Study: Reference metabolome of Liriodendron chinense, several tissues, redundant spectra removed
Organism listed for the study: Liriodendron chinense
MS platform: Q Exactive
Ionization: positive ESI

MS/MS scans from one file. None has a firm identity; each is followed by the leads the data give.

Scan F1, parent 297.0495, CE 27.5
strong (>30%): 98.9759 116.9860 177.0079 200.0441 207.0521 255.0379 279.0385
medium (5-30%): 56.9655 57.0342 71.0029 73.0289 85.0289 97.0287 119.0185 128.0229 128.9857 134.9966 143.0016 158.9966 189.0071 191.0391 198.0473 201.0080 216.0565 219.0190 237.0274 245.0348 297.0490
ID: Losses from the precursor: H2O to 279.0385, C6H10O5 to 134.9966, C6H12O6 to 116.9860. By mass alone: 97.0287 C5H5O2+, 85.0289 C4H5O2+, 73.0289 C3H5O2+. No confident formula. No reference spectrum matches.

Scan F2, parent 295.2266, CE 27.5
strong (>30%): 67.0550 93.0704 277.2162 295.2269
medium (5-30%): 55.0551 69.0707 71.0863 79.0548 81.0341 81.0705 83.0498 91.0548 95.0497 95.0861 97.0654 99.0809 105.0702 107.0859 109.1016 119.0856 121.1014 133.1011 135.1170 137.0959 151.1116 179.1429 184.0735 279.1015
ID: Losses from the precursor: H2O to 277.2162. By mass alone: 151.1116 C10H15O+, 137.0959 C9H13O+, 135.1170 C10H15+, 133.1011 C10H13+, 121.1014 C9H13+, 119.0856 C9H11+, 109.1016 C8H13+, 107.0859 C8H11+, 105.0702 C8H9+, 99.0809 C6H11O+, 97.0654 C6H9O+, 95.0861 C7H11+, 93.0704 C7H9+, 91.0548 C7H7+. Possible markers: 91.0548 (benzyl or tropylium). No confident formula. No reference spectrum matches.

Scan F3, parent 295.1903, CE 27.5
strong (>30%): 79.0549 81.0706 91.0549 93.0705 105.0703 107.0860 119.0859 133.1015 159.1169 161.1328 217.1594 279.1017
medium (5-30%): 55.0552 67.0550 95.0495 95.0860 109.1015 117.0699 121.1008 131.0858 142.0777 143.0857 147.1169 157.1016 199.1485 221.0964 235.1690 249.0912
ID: The ion is C17H27O4+. Confidence 1.00.
Assigned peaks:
- m/z 55.0552 C4H7+
- m/z 67.0550 C5H7+
- m/z 79.0549 C6H7+
- m/z 81.0706 C6H9+
- m/z 91.0549 C7H7+
- m/z 93.0705 C7H9+
- m/z 95.0495 C6H7O+
- m/z 95.0860 C7H11+
- m/z 105.0703 C8H9+ (loss of C9H18O4)
- m/z 107.0860 C8H11+ (loss of C9H16O4)
- m/z 109.1015 C8H13+ (loss of C9H14O4)
- m/z 117.0699 C9H9+ (loss of C8H18O4)
- m/z 119.0859 C9H11+ (loss of C8H16O4)
- m/z 121.1008 C9H13+ (loss of C8H14O4)
- m/z 131.0858 C10H11+ (loss of C7H16O4)
- m/z 133.1015 C10H13+ (loss of C7H14O4)
- m/z 142.0777 C11H10+•
- m/z 143.0857 C11H11+ (loss of C6H16O4)
- m/z 147.1169 C11H15+ (loss of C6H12O4)
- m/z 157.1016 C12H13+ (loss of C5H14O4)
- m/z 159.1169 C12H15+ (loss of C5H12O4)
- m/z 161.1328 C12H17+ (loss of C5H10O4)
- m/z 199.1485 C15H19+ (loss of C2H8O4)
- m/z 217.1594 C15H21O+ (loss of C2H6O3)
- m/z 235.1690 C15H23O2+ (loss of C2H4O2)

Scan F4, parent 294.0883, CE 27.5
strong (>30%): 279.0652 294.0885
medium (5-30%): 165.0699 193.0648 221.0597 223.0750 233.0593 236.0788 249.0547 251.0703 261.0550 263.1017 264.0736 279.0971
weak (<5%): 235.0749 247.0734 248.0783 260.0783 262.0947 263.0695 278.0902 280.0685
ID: Ion formula probably C13H13FN3O4+. Confidence 0.57.
Assigned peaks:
- m/z 165.0699 C8H8FN3+•
- m/z 236.0788 C11H12N2O4+•
- m/z 251.0703 C11H10FN3O3+•
- m/z 279.0652 C12H10FN3O4+•
- m/z 294.0885 C13H13FN3O4+ (precursor)

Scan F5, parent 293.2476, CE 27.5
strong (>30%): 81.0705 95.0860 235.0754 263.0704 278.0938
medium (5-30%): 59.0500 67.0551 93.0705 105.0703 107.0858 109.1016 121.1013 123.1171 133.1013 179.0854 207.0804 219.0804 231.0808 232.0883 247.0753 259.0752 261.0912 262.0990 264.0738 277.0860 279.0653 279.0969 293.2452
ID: Ion formula probably C19H33O2+. Much of the strong signal is not assigned to this ion.

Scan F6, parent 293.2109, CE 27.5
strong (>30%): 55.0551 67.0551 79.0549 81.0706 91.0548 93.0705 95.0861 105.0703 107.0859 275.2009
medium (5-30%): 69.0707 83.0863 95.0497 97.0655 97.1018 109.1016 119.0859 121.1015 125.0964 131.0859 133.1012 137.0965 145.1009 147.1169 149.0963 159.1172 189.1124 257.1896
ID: Tentatively the lipid FA 18:4;O (C18H28O3, [M+H]+). Confidence 0.68.
Assigned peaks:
- m/z 55.0551 C4H7+
- m/z 67.0551 C5H7+
- m/z 69.0707 C5H9+
- m/z 79.0549 C6H7+
- m/z 81.0706 C6H9+
- m/z 83.0863 C6H11+
- m/z 91.0548 C7H7+
- m/z 93.0705 C7H9+
- m/z 95.0497 C6H7O+ (loss of C12H22O2)
- m/z 95.0861 C7H11+ (loss of C11H18O3)
- m/z 97.0655 C6H9O+ (loss of C12H20O2)
- m/z 97.1018 C7H13+ (loss of C11H16O3)
- m/z 105.0703 C8H9+ (loss of C10H20O3)
- m/z 107.0859 C8H11+ (loss of C10H18O3)
- m/z 109.1016 C8H13+ (loss of C10H16O3)
- m/z 119.0859 C9H11+ (loss of C9H18O3)
- m/z 121.1015 C9H13+ (loss of C9H16O3)
- m/z 125.0964 C8H13O+ (loss of C10H16O2)
- m/z 131.0859 C10H11+ (loss of C8H18O3)
- m/z 133.1012 C10H13+ (loss of C8H16O3)
- m/z 137.0965 C9H13O+ (loss of C9H16O2)
- m/z 145.1009 C11H13+ (loss of C7H16O3)
- m/z 147.1169 C11H15+ (loss of C7H14O3)
- m/z 149.0963 C10H13O+ (loss of C8H16O2)
- m/z 159.1172 C12H15+ (loss of C6H14O3)
- m/z 257.1896 C18H25O+ (loss of 2 H2O)
- m/z 275.2009 C18H27O2+ (loss of H2O)

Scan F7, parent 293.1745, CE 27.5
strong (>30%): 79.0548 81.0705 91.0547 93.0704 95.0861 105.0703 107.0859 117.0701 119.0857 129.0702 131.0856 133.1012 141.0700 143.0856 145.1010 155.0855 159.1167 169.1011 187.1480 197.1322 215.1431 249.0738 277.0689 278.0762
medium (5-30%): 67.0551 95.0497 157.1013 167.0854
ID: Ion C17H25O4+, likely [M+H]+ of C17H24O4; structure open. Confidence 0.76.
Assigned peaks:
- m/z 67.0551 C5H7+
- m/z 79.0548 C6H7+
- m/z 81.0705 C6H9+
- m/z 91.0547 C7H7+
- m/z 93.0704 C7H9+
- m/z 95.0497 C6H7O+ (loss of C11H18O3)
- m/z 95.0861 C7H11+ (loss of C10H14O4)
- m/z 105.0703 C8H9+ (loss of C9H16O4)
- m/z 107.0859 C8H11+ (loss of C9H14O4)
- m/z 117.0701 C9H9+ (loss of C8H16O4)
- m/z 119.0857 C9H11+ (loss of C8H14O4)
- m/z 129.0702 C10H9+ (loss of C7H16O4)
- m/z 131.0856 C10H11+ (loss of C7H14O4)
- m/z 133.1012 C10H13+ (loss of C7H12O4)
- m/z 141.0700 C11H9+ (loss of C6H16O4)
- m/z 143.0856 C11H11+ (loss of C6H14O4)
- m/z 145.1010 C11H13+ (loss of C6H12O4)
- m/z 155.0855 C12H11+ (loss of C5H14O4)
- m/z 157.1013 C12H13+ (loss of C5H12O4)
- m/z 159.1167 C12H15+ (loss of C5H10O4)
- m/z 187.1480 C14H19+ (loss of C3H6O4)
- m/z 197.1322 C15H17+ (loss of C2H8O4)
- m/z 215.1431 C15H19O+ (loss of C2H6O3)
Possible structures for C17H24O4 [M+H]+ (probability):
- C=C1CC=CC(CO)C(=O)CC2C1CC2(C)COC(C)=O 0.16
- other 0.84

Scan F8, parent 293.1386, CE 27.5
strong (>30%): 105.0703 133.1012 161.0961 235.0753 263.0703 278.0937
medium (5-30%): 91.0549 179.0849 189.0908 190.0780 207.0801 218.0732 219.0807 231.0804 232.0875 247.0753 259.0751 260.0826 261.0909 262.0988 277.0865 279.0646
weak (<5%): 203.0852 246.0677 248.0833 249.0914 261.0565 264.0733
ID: Ion formula probably C16H21O5+.

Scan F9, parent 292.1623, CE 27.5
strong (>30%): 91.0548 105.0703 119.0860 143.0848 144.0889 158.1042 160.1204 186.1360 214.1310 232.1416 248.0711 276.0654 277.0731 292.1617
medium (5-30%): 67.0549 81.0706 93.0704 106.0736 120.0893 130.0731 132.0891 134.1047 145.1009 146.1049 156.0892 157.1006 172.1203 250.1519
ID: Losses from the precursor: C2H2O to 250.1519, C2H4O2 to 232.1416, C5H8O4 to 160.1204, C6H10O4 to 146.1049. By mass alone: 119.0860 C9H11+, 105.0703 C8H9+, 93.0704 C7H9+, 91.0548 C7H7+. Possible markers: 91.0548 (benzyl or tropylium). No confident formula. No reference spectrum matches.

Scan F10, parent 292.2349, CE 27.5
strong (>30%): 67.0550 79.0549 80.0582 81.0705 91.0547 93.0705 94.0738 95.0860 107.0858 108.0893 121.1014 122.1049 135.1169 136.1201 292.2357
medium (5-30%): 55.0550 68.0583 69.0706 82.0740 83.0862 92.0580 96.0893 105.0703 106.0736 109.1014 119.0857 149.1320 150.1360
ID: By mass alone: 109.1014 C8H13+, 95.0860 C7H11+, 91.0547 C7H7+. Possible markers: 91.0547 (benzyl or tropylium). No confident formula. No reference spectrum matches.

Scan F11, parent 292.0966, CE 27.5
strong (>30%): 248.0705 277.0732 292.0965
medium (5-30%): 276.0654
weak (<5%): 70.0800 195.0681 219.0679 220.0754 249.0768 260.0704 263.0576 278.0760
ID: Tentatively Lysicamine, COc1cc2ccnc3c2c(c1OC)-c1ccccc1C3=O or a related isomer (C18H13NO3, [M+H]+). Confidence 0.65.
Assigned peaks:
- m/z 220.0754 C15H10NO+ (loss of C3H4O2)
- m/z 248.0705 C16H10NO2+ (loss of C2H4O)
- m/z 260.0704 C17H10NO2+ (loss of CH4O)
- m/z 276.0654 C17H10NO3+ (loss of CH4)
- m/z 277.0732 C17H11NO3+•
- m/z 292.0965 C18H14NO3+ (precursor)
Possible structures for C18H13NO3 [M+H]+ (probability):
- Lysicamine, COc1cc2ccnc3c2c(c1OC)-c1ccccc1C3=O 0.29
- Pareitropone, COc1cc2ccnc3c2c(c1OC)-c1ccc(=O)ccc1-3 0.07
- COc1cc2ccnc3c2c(c1OC)-c1cccc(=O)cc1-3 0.05
- COc1cc2ccnc3c2c(c1OC)C(=O)c1ccccc1-3 0.05
- other 0.54

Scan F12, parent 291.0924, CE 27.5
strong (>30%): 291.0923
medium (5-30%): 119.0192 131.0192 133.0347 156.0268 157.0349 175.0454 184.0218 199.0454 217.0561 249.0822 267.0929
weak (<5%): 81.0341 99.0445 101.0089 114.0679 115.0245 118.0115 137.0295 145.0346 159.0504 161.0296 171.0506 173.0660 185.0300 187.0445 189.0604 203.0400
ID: Losses from the precursor: C2H2O to 249.0822, C5H8O4 to 159.0504, C6H10O4 to 145.0346. No confident formula. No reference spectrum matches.

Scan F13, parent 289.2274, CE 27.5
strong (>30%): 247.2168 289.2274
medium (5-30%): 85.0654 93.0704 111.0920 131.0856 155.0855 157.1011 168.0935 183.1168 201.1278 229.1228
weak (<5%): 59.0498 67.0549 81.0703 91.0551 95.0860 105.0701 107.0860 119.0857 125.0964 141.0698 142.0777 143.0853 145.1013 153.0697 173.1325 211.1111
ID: Ion C18H29N2O+, likely [M+H]+ of C18H28N2O; structure open. Confidence 0.81.
Assigned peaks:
- m/z 59.0498 C3H7O+
- m/z 67.0549 C5H7+
- m/z 81.0703 C6H9+
- m/z 85.0654 C5H9O+
- m/z 91.0551 C7H7+ (loss of C11H22N2O)
- m/z 93.0704 C7H9+ (loss of C11H20N2O)
- m/z 95.0860 C7H11+ (loss of C11H18N2O)
- m/z 105.0701 C8H9+ (loss of C10H20N2O)
- m/z 107.0860 C8H11+ (loss of C10H18N2O)
- m/z 111.0920 C6H11N2+ (loss of C12H18O)
- m/z 119.0857 C9H11+ (loss of C9H18N2O)
- m/z 125.0964 C8H13O+ (loss of C10H16N2)
- m/z 131.0856 C10H11+ (loss of C8H18N2O)
- m/z 141.0698 C11H9+ (loss of C7H20N2O)
- m/z 143.0853 C11H11+ (loss of C7H18N2O)
- m/z 145.1013 C11H13+ (loss of C7H16N2O)
- m/z 153.0697 C12H9+ (loss of C6H20N2O)
- m/z 155.0855 C12H11+ (loss of C6H18N2O)
- m/z 157.1011 C12H13+ (loss of C6H16N2O)
- m/z 173.1325 C13H17+ (loss of C5H12N2O)
- m/z 201.1278 C14H17O+ (loss of C4H12N2)
- m/z 247.2168 C16H27N2+ (loss of C2H2O)
- m/z 289.2274 C18H29N2O+ (precursor)

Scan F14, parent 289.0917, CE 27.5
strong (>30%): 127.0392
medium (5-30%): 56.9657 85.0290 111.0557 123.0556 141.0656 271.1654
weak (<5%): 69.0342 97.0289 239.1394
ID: Losses from the precursor: C6H10O5 to 127.0392. By mass alone: 141.0656 C6H9N2O2+, 127.0392 C6H7O3+, 123.0556 C6H7N2O+, 111.0557 C5H7N2O+. Tentative formulas, best first: C12H17O8+ (score 0.29, explains 28%). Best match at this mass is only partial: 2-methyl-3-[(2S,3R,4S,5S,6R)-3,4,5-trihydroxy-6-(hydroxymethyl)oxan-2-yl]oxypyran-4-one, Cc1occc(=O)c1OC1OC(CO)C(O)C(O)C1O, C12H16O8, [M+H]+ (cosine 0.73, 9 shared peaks).

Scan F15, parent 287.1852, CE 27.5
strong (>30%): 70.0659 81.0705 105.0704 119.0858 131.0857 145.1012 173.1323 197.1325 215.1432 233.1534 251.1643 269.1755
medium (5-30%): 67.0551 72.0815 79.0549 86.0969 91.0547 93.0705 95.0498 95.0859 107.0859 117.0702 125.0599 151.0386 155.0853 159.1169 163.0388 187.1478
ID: Losses from the precursor: H2O to 269.1755, 2 H2O to 251.1643, 3 H2O to 233.1534. By mass alone: 125.0599 C7H9O2+, 107.0859 C8H11+, 105.0704 C8H9+, 95.0859 C7H11+, 91.0547 C7H7+, 86.0969 C5H12N+. Possible markers: 91.0547 (benzyl or tropylium), 86.0969 (leucine or isoleucine immonium). No confident formula. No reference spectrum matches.

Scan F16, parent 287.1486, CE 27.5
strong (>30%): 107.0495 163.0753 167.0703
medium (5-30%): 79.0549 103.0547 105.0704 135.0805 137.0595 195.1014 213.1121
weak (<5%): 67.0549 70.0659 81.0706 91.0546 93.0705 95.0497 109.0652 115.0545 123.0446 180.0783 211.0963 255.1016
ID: [M+H]+ of C14H22O6; best candidate, uncertain: COc1cc(CCCO)cc(OC)c1OC(CO)CO. Class: Benzene and substituted derivatives. Confidence 0.65.
Assigned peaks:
- m/z 79.0549 C6H7+
- m/z 91.0546 C7H7+ (loss of C7H16O6)
- m/z 95.0497 C6H7O+ (loss of C8H16O5)
- m/z 103.0547 C8H7+ (loss of C6H16O6)
- m/z 105.0704 C8H9+ (loss of C6H14O6)
- m/z 107.0495 C7H7O+ (loss of C7H16O5)
- m/z 135.0805 C9H11O+ (loss of C5H12O5)
- m/z 137.0595 C8H9O2+ (loss of C6H14O4)
- m/z 167.0703 C9H11O3+ (loss of C5H12O3)
- m/z 195.1014 C11H15O3+ (loss of C3H8O3)
- m/z 211.0963 C11H15O4+ (loss of C3H8O2)
- m/z 213.1121 C11H17O4+ (loss of C3H6O2)
Possible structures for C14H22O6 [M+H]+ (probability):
- COc1cc(CCCO)cc(OC)c1OC(CO)CO 0.65
- other 0.35

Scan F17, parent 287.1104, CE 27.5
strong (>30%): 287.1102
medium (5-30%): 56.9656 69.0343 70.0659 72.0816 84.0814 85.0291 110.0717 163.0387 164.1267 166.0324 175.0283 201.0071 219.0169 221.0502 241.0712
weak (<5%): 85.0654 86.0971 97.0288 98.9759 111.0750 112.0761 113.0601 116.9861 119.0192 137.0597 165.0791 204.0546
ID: By mass alone: 113.0601 C6H9O2+, 112.0761 C6H10NO+, 110.0717 C5H8N3+, 97.0288 C5H5O2+, 85.0654 C5H9O+. Possible markers: 110.0717 (histidine immonium). No confident formula. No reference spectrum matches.

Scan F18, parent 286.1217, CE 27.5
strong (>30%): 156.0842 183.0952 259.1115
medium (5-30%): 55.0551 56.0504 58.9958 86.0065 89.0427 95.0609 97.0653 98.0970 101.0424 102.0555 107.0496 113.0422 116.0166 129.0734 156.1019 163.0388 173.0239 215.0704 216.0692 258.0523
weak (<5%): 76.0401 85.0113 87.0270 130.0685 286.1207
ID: Losses from the precursor: HCN to 259.1115. Tentative formulas, best first: C12H20N3O3S+ (score 0.66, explains 69%). If right, neutral C12H19N3O3S, [M+H]+. Under C12H20N3O3S+: main product ions: 259.1115 C11H19N2O3S+, 216.0692 C9H14NO3S+, 183.0952 C9H15N2S+, 163.0388 C9H7O3+, 156.1019 C8H14NO2+, 156.0842 C8H14NS+, 130.0685 C6H12NS+, 129.0734 C7H13S+, 116.0166 C4H6NOS+, 113.0422 C6H9S+, 107.0496 C7H7O+, 102.0555 C4H8NO2+, 101.0424 C5H9S+, 98.0970 C6H12N+, 97.0653 C6H9O+, 95.0609 C5H7N2+, 89.0427 C4H9S+, 87.0270 C4H7S+, 86.0065 C3H4NS+, 85.0113 C4H5S+, 76.0401 C2H6NO2+, 58.9958 C2H3S+, 56.0504 C3H6N+, 55.0551 C4H7+. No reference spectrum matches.

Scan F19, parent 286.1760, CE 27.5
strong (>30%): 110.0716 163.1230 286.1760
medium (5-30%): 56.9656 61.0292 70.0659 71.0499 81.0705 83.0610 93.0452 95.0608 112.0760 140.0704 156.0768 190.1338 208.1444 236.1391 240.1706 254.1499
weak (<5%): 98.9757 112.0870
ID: Ion C13H24N3O4+, likely [M+H]+ of C13H23N3O4; structure open. Class: Carboxylic acids and derivatives. Confidence 0.80.
Assigned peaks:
- m/z 61.0292 C2H5O2+
- m/z 70.0659 C4H8N+
- m/z 71.0499 C4H7O+
- m/z 81.0705 C6H9+
- m/z 83.0610 C4H7N2+
- m/z 93.0452 C5H5N2+ (loss of C8H19NO4)
- m/z 95.0608 C5H7N2+ (loss of C8H17NO4)
- m/z 110.0716 C5H8N3+ (loss of C8H16O4)
- m/z 140.0704 C7H10NO2+ (loss of C6H14N2O2)
- m/z 156.0768 C6H10N3O2+ (loss of C7H14O2)
- m/z 163.1230 C10H15N2+ (loss of C3H9NO4)
- m/z 190.1338 C11H16N3+ (loss of C2H8O4)
- m/z 208.1444 C11H18N3O+ (loss of C2H6O3)
- m/z 236.1391 C12H18N3O2+ (loss of CH6O2)
- m/z 240.1706 C12H22N3O2+ (loss of CH2O2)
- m/z 254.1499 C12H20N3O3+ (loss of CH4O)
- m/z 286.1760 C13H24N3O4+ (precursor)
